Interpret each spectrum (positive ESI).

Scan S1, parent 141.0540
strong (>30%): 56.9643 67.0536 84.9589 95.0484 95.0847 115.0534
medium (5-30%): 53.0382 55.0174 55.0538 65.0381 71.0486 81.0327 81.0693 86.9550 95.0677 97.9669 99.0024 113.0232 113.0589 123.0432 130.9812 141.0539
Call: Ion formula probably C7H9O3+. Retention time: 20.9 min.

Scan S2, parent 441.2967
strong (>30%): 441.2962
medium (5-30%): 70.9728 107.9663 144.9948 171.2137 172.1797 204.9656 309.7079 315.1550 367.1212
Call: Ion formula probably C26H42NaO4+. This scan alone may not settle the call. Retention time: 20.9 min.

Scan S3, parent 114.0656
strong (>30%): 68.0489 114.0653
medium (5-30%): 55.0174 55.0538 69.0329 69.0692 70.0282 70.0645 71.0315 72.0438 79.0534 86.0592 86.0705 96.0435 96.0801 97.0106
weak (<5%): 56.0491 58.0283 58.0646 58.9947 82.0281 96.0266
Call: C4H8N3O+; most likely C4H7N3O as [M+H]+. No structure assigned. Retention time: 20.9 min.

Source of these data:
MS platform: Orbitrap Fusion Lumos
Study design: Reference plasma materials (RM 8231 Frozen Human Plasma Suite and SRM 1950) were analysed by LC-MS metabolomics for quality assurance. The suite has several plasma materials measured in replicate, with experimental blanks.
Method: C18 HSS T3, positive mode
Run type: blank
Study: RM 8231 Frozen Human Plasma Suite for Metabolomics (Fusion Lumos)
